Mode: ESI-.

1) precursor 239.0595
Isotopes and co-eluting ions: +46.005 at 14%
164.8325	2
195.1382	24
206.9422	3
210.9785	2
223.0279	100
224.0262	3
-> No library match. Formula candidates: C8H15O6S- 0.46. Retention 23.2 min. CE 21.5.

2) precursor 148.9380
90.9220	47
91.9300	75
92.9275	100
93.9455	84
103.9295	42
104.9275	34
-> Reads as inorganic or metal-containing ion. The spectrum may be mixed. Retention 23.2 min. CE 21.5.

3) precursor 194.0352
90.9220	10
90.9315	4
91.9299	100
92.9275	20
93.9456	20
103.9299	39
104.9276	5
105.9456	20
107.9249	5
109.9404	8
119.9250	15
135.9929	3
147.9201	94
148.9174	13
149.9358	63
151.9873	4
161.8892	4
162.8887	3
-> Reads as inorganic or metal-containing ion. The spectrum may be mixed. Retention 23.2 min. CE 21.5.

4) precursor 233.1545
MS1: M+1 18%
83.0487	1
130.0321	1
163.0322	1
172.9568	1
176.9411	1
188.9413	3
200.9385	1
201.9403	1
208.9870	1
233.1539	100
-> Reads as inorganic or metal-containing ion. A better scan would help confirm this. Retention 23.2 min. CE 21.5.

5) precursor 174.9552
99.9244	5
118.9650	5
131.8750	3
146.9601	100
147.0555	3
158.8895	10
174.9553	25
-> Reads as inorganic or metal-containing ion. A better scan would help confirm this. Retention 23.2 min. CE 21.5.

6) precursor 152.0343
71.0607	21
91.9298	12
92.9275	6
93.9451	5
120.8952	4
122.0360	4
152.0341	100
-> Reads as inorganic or metal-containing ion. A better scan would help confirm this. Retention 23.3 min. CE 21.5.

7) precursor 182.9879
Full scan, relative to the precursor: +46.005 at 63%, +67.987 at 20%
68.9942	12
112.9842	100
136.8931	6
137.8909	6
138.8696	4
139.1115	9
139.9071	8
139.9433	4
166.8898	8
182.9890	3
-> Reads as inorganic or metal-containing ion. A better scan would help confirm this. Retention 23.3 min. CE 21.5.

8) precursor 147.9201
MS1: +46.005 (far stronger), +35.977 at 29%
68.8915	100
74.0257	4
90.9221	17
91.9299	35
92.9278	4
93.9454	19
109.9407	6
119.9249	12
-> Reads as inorganic or metal-containing ion. A better scan would help confirm this. Retention 23.3 min. CE 21.5.

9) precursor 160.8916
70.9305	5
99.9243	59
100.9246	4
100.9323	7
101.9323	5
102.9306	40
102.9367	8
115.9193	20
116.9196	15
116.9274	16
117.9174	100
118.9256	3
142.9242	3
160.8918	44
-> Reads as inorganic or metal-containing ion. The spectrum may be mixed. Retention 23.3 min. CE 21.5.

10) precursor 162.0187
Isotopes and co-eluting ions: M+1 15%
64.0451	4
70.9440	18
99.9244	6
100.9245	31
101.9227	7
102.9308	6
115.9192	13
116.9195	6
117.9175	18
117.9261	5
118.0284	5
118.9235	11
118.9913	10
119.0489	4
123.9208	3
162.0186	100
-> Reads as inorganic or metal-containing ion. Retention 23.3 min. CE 21.5.

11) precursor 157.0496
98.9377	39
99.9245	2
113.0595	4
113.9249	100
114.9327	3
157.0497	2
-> Reads as inorganic or metal-containing ion. The spectrum may be mixed. Retention 23.3 min. CE 21.5.

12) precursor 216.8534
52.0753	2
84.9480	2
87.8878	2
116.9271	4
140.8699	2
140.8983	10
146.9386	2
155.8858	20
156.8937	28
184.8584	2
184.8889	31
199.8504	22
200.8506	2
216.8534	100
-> Reads as inorganic or metal-containing ion. Retention 23.3 min. CE 21.5.

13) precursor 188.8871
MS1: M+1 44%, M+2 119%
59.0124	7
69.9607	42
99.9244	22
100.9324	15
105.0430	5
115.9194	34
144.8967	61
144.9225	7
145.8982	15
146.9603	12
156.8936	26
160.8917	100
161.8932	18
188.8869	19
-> Reads as inorganic or metal-containing ion. Retention 23.3 min. CE 21.5.

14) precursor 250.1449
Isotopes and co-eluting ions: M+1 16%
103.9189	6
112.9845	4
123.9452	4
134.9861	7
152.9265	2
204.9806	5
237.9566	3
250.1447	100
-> Reads as inorganic or metal-containing ion. Retention 23.3 min. CE 21.5.

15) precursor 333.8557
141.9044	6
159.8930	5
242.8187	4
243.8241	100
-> Reads as inorganic or metal-containing ion. A better scan would help confirm this. Retention 23.3 min. CE 21.5.

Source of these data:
Source: Solanum lycopersicum
MS platform: Thermo Q Exactive Plus Orbitrap
Sample: material: roots; strain: Moneymaker; treatment: hypoxia (48 h waterlogging); extract: isopropanol/chloroform/methanol lipid extraction; method: C30 reversed phase, negative mode; chromatography: Reversed phase; Thermo Accucore C30 (150 x 2.1mm,2.6um)
Data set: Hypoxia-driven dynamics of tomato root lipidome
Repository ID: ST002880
